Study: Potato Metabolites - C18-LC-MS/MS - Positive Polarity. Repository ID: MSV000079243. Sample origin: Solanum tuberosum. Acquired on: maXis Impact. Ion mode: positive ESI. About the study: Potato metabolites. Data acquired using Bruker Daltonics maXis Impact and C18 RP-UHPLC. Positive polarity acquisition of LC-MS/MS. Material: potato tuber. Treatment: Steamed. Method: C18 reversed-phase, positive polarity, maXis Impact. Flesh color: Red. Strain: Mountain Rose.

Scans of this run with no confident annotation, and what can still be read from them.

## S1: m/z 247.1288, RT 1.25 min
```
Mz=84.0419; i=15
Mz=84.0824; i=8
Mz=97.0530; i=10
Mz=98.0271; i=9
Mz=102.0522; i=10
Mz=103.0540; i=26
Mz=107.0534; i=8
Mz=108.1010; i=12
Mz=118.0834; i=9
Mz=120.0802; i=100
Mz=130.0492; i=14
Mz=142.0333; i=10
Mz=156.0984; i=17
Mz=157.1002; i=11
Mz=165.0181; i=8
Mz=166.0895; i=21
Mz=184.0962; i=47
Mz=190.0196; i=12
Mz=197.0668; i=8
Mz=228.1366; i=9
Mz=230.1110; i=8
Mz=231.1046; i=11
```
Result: Ion formula probably C10H19N2O5+. A better scan would help confirm this. Confidence 0.71.
Annotated peaks: 103.0540 C8H7+ | 120.0802 C8H10N+ | 130.0492 C5H8NO3+ | 184.0962 C9H14NO3+
Chance of each structure for C10H18N2O5 [M+H]+: 2-amino-5-[[(1S)-1-carboxybutyl]amino]-5-oxopentanoic acid, CCCC(NC(=O)CCC(N)C(=O)O)C(=O)O 10% | gamma-glutamylvaline, CC(C)C(NC(=O)CCC(N)C(=O)O)C(=O)O 8% | 2,6-diamino-7-methyl-5-oxononanedioic acid, CC(CC(=O)O)C(N)C(=O)CCC(N)C(=O)O 3% | none of these 79%

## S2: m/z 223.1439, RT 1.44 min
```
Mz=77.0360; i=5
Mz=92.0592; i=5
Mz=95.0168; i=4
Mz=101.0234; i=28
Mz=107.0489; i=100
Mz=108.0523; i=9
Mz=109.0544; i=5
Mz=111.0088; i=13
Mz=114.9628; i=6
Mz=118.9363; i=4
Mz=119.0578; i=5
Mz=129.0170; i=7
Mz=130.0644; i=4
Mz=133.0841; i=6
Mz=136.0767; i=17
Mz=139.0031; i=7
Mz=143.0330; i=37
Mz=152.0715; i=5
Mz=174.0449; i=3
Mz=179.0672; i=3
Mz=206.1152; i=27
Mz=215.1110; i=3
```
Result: Ion formula C12H19N2O2+; adduct and structure open. A better scan would help confirm this. Confidence 0.97.
Annotated peaks: 107.0489 C7H7O+ | 136.0767 C8H10NO+ | 152.0715 C8H10NO2+

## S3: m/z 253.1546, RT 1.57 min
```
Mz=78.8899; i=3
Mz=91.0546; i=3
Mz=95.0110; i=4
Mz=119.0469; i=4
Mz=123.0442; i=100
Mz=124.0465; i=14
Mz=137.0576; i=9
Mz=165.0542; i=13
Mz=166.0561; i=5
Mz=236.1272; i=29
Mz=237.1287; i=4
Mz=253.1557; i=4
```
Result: C13H21N2O3+; most likely C13H20N2O3 as [M+H]+. No structure assigned. A better scan would help confirm this. Confidence 0.72.
Annotated peaks: 123.0442 C7H7O2+ | 165.0542 C9H9O3+ | 236.1272 C13H18NO3+ | 253.1557 C13H21N2O3+ precursor

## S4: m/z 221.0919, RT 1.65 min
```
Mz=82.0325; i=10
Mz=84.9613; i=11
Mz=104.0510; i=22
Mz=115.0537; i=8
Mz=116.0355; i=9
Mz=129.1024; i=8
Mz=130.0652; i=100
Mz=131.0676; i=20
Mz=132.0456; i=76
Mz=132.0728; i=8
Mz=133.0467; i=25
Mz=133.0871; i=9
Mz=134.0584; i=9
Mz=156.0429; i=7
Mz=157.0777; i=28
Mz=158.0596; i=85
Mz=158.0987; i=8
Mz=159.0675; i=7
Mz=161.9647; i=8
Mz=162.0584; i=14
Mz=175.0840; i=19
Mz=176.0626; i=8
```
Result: C11H13N2O3+; most likely C11H12N2O3 as [M+H]+. No structure assigned. A better scan would help confirm this. Confidence 0.75.
Annotated peaks: 115.0537 C9H7+ | 116.0355 C4H6NO3+ | 130.0652 C9H8N+ | 132.0456 C8H6NO+ | 158.0596 C10H8NO+

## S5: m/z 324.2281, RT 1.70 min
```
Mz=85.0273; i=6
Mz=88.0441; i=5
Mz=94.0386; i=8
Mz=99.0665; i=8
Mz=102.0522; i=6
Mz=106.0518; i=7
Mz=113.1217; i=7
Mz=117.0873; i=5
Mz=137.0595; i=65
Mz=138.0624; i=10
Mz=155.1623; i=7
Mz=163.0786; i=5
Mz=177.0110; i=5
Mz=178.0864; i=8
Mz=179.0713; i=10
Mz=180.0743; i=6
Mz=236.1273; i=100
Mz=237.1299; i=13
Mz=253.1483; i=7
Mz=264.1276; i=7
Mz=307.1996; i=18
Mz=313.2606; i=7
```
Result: C17H30N3O3+; most likely C17H29N3O3 as [M+H]+. No structure assigned. Confidence 0.76.
Annotated peaks: 137.0595 C8H9O2+ | 178.0864 C10H12NO2+ | 179.0713 C10H11O3+ | 236.1273 C13H18NO3+ | 307.1996 C17H27N2O3+

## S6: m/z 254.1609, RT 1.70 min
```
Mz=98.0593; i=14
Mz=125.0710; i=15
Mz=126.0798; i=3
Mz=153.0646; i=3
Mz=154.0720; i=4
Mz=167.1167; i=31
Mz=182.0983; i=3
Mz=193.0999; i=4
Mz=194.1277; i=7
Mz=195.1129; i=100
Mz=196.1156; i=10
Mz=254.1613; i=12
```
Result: [M+H]+ of C11H19N5O2; a weak lead is Verpacamide A, NC(N)=NCCCC1NC(=O)C2CCCN2C1=O or something close to it. Likely class: Carboxylic acids and derivatives. Confidence 0.65.
Annotated peaks: 98.0593 C5H8NO+ | 125.0710 C6H9N2O+ | 194.1277 C10H16N3O+ | 195.1129 C10H15N2O2+ | 254.1613 C11H20N5O2+ precursor
Chance of each structure for C11H19N5O2 [M+H]+: Verpacamide A, NC(N)=NCCCC1NC(=O)C2CCCN2C1=O 65% | none of these 35%

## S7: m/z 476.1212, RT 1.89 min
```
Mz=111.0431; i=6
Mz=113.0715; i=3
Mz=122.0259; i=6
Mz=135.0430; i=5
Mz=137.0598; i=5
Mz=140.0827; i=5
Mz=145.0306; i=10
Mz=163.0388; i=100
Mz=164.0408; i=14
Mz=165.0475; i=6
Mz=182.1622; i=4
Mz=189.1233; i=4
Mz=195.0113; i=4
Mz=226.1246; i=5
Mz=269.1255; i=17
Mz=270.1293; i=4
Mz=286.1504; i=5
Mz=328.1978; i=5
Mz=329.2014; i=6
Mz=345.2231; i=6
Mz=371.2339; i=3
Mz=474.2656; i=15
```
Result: Ion formula probably C19H26NO11S+. Confidence 0.57.
Annotated peaks: 111.0431 C6H7O2+ | 122.0259 C3H8NO2S+ | 135.0430 C8H7O2+ | 137.0598 C8H9O2+ | 145.0306 C6H9O2S+ | 163.0388 C9H7O3+ | 226.1246 C12H20NOS+

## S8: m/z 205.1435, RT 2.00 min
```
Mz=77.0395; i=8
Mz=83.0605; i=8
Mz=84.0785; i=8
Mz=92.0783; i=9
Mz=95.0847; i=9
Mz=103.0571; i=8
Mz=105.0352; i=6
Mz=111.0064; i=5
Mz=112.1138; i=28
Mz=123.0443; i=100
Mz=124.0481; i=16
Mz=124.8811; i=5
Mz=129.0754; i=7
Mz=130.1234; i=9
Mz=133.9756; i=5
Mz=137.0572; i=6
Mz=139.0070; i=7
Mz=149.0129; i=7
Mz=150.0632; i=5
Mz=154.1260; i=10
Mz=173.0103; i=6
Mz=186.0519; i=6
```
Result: By mass alone: 130.1234 C7H16NO+, 83.0605 C4H7N2+. Formula: undetermined. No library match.

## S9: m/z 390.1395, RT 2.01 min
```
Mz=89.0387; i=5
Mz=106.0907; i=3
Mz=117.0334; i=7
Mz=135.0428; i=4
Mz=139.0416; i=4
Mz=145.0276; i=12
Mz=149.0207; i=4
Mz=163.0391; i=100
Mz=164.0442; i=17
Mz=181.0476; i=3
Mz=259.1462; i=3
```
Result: C16H24NO10+; most likely C16H20O10 as [M+NH4]+. No structure assigned. Confidence 0.87.
Annotated peaks: 89.0387 C7H5+ | 117.0334 C8H5O+ | 145.0276 C9H5O2+ | 163.0391 C9H7O3+

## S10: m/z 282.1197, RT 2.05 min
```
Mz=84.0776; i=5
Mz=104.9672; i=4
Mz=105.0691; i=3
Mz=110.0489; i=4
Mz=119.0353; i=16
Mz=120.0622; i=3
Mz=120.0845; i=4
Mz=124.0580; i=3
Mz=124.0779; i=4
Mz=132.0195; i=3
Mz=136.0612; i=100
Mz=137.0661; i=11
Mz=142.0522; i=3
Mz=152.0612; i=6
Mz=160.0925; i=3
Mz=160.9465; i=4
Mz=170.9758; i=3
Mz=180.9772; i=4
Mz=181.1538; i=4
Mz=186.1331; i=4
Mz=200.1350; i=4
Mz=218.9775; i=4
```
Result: C11H16N5O4+; most likely C11H15N5O4 as [M+H]+. No structure assigned. Confidence 0.85.
Annotated peaks: 119.0353 C5H3N4+ | 136.0612 C5H6N5+
Chance of each structure for C11H15N5O4 [M+H]+: CC1(O)C(CO)OC(n2cnc3c(N)ncnc32)C1O 6% | 3'-O-Methyladenosine, COC1C(CO)OC(n2cnc3c(N)ncnc32)C1O 5% | CC1(CO)OC(n2cnc3c(N)ncnc32)C(O)C1O 5% | 6-(6-aminopurin-9-yl)-2-(hydroxymethyl)oxane-3,4-diol, Nc1ncnc2c1ncn2C1CC(O)C(O)C(CO)O1 3% | none of these 81%

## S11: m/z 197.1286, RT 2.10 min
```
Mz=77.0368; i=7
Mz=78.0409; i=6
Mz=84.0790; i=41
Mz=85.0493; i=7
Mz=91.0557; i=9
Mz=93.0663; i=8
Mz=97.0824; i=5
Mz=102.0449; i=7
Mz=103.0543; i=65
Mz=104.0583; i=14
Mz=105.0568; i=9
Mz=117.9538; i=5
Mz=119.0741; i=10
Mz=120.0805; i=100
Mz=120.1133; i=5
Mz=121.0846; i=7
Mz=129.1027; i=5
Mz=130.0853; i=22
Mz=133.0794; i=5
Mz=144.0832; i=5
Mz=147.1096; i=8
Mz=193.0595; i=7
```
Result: [M+NH4]+ of C10H13NO2; a weak lead is Methyl l-phenylalaninate, COC(=O)C(N)Cc1ccccc1 or something close to it. Confidence 0.52.
Annotated peaks: 93.0663 C2H9N2O2+ | 103.0543 C8H7+ | 119.0741 C8H9N+• | 120.0805 C8H10N+ | 130.0853 C6H12NO2+
Chance of each structure for C10H13NO2 [M+NH4]+: Methyl l-phenylalaninate, COC(=O)C(N)Cc1ccccc1 41% | N-(2-hydroxy-2-phenylethyl)acetamide, CC(=O)NCC(O)c1ccccc1 4% | none of these 55%

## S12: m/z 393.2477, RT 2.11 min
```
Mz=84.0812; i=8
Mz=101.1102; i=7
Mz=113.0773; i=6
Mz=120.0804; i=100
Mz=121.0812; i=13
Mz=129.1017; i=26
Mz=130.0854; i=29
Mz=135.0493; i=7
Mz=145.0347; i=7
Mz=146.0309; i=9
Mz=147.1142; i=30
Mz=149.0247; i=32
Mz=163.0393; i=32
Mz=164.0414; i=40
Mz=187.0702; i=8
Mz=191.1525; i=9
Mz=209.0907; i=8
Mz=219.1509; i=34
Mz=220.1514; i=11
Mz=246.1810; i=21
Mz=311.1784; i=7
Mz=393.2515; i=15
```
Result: [M+H]+ of C20H32N4O4; a weak lead is phenylalanylvalyllysine, CC(C)C(NC(=O)C(N)Cc1ccccc1)C(=O)NC(CCCCN)C(=O)O or something close to it. Likely class: Polypeptides. Confidence 0.52.
Annotated peaks: 84.0812 C5H10N+ | 120.0804 C8H10N+ | 130.0854 C6H12NO2+ | 163.0393 C9H7O3+ | 187.0702 C7H11N2O4+ | 209.0907 C10H13N2O3+ | 219.1509 C13H19N2O+ | 246.1810 C11H24N3O3+ | 393.2515 C20H33N4O4+ precursor
Chance of each structure for C20H32N4O4 [M+H]+: phenylalanylvalyllysine, CC(C)C(NC(=O)C(N)Cc1ccccc1)C(=O)NC(CCCCN)C(=O)O 45% | none of these 55%

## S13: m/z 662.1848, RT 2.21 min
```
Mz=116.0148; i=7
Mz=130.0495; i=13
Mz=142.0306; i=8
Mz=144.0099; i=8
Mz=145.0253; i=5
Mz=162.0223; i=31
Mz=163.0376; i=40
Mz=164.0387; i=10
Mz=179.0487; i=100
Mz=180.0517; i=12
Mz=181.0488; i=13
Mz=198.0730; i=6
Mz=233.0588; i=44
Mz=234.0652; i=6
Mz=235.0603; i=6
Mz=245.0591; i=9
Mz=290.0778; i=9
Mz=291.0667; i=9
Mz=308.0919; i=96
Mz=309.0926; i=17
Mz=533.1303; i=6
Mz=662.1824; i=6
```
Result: C26H36N3O15S+; most likely C26H35N3O15S as [M+H]+. No structure assigned. Likely class: Carboxylic acids and derivatives. Confidence 0.88.
Annotated peaks: 130.0495 C5H8NO3+ | 145.0253 C4H5N2O4+ | 162.0223 C5H8NO3S+ | 163.0376 C7H5N3O2+• | 181.0488 C9H9O4+ | 198.0730 C4H12N3O6+ | 234.0652 C14H8N3O+ | 290.0778 C13H12N3O5+ | 662.1824 C26H36N3O15S+ precursor

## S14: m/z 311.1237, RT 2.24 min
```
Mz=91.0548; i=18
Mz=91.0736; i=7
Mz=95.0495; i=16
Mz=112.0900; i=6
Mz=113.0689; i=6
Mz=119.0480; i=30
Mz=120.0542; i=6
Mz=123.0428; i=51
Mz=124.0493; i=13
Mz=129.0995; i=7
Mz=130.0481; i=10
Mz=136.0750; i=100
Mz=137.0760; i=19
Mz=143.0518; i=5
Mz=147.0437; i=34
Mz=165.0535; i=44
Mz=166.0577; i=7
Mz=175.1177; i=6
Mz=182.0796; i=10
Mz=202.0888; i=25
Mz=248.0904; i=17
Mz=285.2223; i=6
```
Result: [M+H]+ of C14H18N2O6, probably Glutamyltyrosine, NC(CCC(=O)NC(Cc1ccc(O)cc1)C(=O)O)C(=O)O. Likely class: Carboxylic acids and derivatives. Confidence 0.80.
Annotated peaks: 91.0548 C7H7+ benzyl/tropylium | 95.0495 C6H7O+ (piece *c1ccc(O)cc1) | 119.0480 C8H7O+ | 136.0750 C8H10NO+ tyrosine immonium | 147.0437 C9H7O2+ | 165.0535 C9H9O3+ (piece *C(Cc1ccc(O)cc1)C(=O)O) | 248.0904 C13H14NO4+
Chance of each structure for C14H18N2O6 [M+H]+: Glutamyltyrosine, NC(CCC(=O)NC(Cc1ccc(O)cc1)C(=O)O)C(=O)O 80% | none of these 20%

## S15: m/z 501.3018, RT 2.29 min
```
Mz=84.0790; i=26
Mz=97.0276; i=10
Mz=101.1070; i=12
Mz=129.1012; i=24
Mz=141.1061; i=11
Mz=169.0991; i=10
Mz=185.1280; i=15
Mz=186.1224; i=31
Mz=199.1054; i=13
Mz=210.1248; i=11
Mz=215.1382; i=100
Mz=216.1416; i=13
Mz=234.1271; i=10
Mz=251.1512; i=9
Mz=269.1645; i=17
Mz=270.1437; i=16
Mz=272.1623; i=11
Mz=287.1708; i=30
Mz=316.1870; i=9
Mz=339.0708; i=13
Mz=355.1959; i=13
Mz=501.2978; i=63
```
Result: By mass alone: 101.1070 C5H13N2+. Formula: undetermined. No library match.

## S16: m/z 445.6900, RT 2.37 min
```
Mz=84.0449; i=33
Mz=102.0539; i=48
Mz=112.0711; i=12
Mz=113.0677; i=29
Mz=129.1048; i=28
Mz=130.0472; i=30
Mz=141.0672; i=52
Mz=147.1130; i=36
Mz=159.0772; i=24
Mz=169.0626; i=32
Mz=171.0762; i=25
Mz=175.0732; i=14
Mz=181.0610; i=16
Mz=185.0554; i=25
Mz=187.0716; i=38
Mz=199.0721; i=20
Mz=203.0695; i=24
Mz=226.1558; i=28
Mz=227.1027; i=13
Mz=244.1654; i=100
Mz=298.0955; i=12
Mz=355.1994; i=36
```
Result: By mass alone: 102.0539 C4H8NO2+, 84.0449 C4H6NO+. Formula: undetermined. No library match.

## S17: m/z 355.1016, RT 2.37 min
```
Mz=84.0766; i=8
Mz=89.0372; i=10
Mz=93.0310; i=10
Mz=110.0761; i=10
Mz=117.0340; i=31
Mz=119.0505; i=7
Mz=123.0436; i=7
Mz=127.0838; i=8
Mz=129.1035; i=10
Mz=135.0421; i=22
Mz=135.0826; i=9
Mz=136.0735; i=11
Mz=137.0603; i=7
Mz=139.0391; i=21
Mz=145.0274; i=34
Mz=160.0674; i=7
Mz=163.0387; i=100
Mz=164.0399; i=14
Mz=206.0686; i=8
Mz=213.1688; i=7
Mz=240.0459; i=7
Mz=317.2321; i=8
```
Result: Formula: undetermined. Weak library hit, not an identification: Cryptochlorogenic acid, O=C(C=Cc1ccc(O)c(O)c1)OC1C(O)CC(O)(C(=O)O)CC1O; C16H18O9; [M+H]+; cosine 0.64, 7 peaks.

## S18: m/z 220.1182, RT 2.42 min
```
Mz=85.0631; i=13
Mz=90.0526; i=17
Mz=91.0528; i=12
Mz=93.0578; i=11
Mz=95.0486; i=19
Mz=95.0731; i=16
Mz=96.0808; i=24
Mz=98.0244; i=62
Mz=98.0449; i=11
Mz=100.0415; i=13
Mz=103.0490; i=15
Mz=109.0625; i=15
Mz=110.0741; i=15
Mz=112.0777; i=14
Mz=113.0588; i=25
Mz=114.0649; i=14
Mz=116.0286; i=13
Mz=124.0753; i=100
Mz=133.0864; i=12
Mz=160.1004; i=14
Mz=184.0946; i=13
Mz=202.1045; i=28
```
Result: Tentatively pantothenic acid, CC(C)(CO)C(O)C(=O)NCCC(=O)O (C9H17NO5, [M+H]+). Confidence 0.56.
Annotated peaks: 93.0578 C6H7N+• | 95.0486 C6H7O+ | 96.0808 C6H10N+ | 98.0244 C4H4NO2+ | 113.0588 C6H9O2+ | 124.0753 C7H10NO+ | 133.0864 C6H13O3+
Chance of each structure for C9H17NO5 [M+H]+: pantothenic acid, CC(C)(CO)C(O)C(=O)NCCC(=O)O 56% | 3-[(2,4-dihydroxy-4-methylpentanoyl)amino]propanoic acid, CC(C)(O)CC(O)C(=O)NCCC(=O)O 3% | none of these 41%

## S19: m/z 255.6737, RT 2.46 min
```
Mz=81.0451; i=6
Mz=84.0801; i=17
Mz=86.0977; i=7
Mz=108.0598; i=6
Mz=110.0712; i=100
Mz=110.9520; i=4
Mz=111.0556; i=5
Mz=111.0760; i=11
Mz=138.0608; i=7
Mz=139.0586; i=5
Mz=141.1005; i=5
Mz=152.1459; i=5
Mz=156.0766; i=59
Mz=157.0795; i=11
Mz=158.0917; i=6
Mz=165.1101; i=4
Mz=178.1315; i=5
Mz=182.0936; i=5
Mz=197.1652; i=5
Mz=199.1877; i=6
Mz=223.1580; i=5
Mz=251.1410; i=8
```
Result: Formula: undetermined. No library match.

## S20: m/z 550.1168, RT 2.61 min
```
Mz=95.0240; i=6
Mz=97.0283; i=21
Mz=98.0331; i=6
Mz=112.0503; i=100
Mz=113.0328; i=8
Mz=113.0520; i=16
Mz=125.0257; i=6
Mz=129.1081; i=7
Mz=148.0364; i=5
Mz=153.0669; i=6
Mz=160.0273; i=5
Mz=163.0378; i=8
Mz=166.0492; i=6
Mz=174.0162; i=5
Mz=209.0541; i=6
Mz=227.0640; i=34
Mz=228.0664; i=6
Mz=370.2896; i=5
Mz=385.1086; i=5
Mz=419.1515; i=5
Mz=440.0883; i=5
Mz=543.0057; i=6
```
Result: Ion formula probably C18H25N5O13P+. Confidence 0.58.
Annotated peaks: 95.0240 C4H3N2O+ | 97.0283 C5H5O2+ | 112.0503 C4H6N3O+ | 174.0162 C2H9NO6P+
Chance of each structure for C18H24N5O13P [M+H]+: Nc1ccn(C2OC(CO)C(OP(=O)(O)OCC3OC(n4ccc(=O)[nH]c4=O)C(O)C3O)C2O)c(=O)n1 32% | Nc1ccn(C2OC(COP(=O)(O)OC3C(CO)OC(n4ccc(=O)[nH]c4=O)C3O)C(O)C2O)c(=O)n1 6% | Nc1ccn(C2OC(COP(=O)(O)OC3C(O)C(CO)OC3n3ccc(=O)[nH]c3=O)C(O)C2O)c(=O)n1 6% | Nc1ccn(C2OC(CC3(CO)OC(n4ccc(=O)[nH]c4=O)C(O)C3OP(=O)(O)O)C(O)C2O)c(=O)n1 4% | Nc1ccn(C2OC(CO)C(C(OP(=O)(O)O)C3OC(n4ccc(=O)[nH]c4=O)C(O)C3O)C2O)c(=O)n1 4% | none of these 48%

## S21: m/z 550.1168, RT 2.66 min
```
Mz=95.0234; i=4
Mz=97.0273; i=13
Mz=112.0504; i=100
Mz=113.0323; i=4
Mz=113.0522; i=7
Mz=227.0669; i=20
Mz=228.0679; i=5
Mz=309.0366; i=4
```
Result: [M+H]+ of C18H24N5O13P; a weak lead is Nc1ccn(C2OC(COP(=O)(O)OC3C(O)C(CO)OC3n3ccc(=O)[nH]c3=O)C(O)C2O)c(=O)n1 or something close to it. Likely class: Pyrimidine nucleotides. Confidence 0.52.
Annotated peaks: 95.0234 C4H3N2O+ | 112.0504 C4H6N3O+
Chance of each structure for C18H24N5O13P [M+H]+: Nc1ccn(C2OC(CO)C(OP(=O)(O)OCC3OC(n4ccc(=O)[nH]c4=O)C(O)C3O)C2O)c(=O)n1 30% | Nc1ccn(C2OC(COP(=O)(O)OC3C(CO)OC(n4ccc(=O)[nH]c4=O)C3O)C(O)C2O)c(=O)n1 29% | Nc1ccn(C2OC(COP(=O)(O)OC3C(O)C(CO)OC3n3ccc(=O)[nH]c3=O)C(O)C2O)c(=O)n1 5% | none of these 36%

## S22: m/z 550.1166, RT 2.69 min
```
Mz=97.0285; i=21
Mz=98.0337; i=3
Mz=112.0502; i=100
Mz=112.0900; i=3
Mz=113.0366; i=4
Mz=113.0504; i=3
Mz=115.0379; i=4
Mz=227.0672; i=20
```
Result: [M+H]+ of C18H24N5O13P; a weak lead is Nc1ccn(C2OC(COP(=O)(O)OC3C(O)C(CO)OC3n3ccc(=O)[nH]c3=O)C(O)C2O)c(=O)n1 or something close to it. Likely class: Pyrimidine nucleotides. Confidence 0.52.
Annotated peaks: 97.0285 C5H5O2+ | 112.0502 C4H6N3O+
Chance of each structure for C18H24N5O13P [M+H]+: Nc1ccn(C2OC(CO)C(OP(=O)(O)OCC3OC(n4ccc(=O)[nH]c4=O)C(O)C3O)C2O)c(=O)n1 30% | Nc1ccn(C2OC(COP(=O)(O)OC3C(CO)OC(n4ccc(=O)[nH]c4=O)C3O)C(O)C2O)c(=O)n1 29% | Nc1ccn(C2OC(COP(=O)(O)OC3C(O)C(CO)OC3n3ccc(=O)[nH]c3=O)C(O)C2O)c(=O)n1 5% | none of these 36%
